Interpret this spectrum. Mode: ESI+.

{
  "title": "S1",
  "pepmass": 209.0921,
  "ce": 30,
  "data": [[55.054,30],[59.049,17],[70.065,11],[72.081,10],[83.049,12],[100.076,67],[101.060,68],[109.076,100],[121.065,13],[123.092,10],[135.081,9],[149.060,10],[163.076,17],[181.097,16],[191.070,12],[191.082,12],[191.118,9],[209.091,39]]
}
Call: C10H13N2O3+; most likely C10H12N2O3 as [M+H]+. No structure assigned. A better scan would help confirm this.
Peaks: 55.054 C4H7+; 59.049 C3H7O+; 70.065 C4H8N+; 72.081 C4H10N+; 83.049 C5H7O+; 100.076 C5H10NO+; 101.060 C5H9O2+; 109.076 C6H9N2+; 121.065 C8H9O+ loss of C2H4N2O2; 123.092 C7H11N2+ loss of C3H2O3; 135.081 C9H11O+ loss of CH2N2O2; 149.060 C9H9O2+ loss of CH4N2O; 181.097 C9H13N2O2+ loss of CO; 191.082 C10H11N2O2+ loss of H2O; 209.091 C10H13N2O3+ (precursor)

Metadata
Mass spectrometer: Thermo Orbitrap Exploris 480
Sample metadata: material: feces; clinical group: healthy control; extract: 50% methanol, C18 solid phase extraction; chromatography: Reversed phase; CORTECS UPLC T3 (50 x 2.1mm, 1.6um); condition: Control
Dataset: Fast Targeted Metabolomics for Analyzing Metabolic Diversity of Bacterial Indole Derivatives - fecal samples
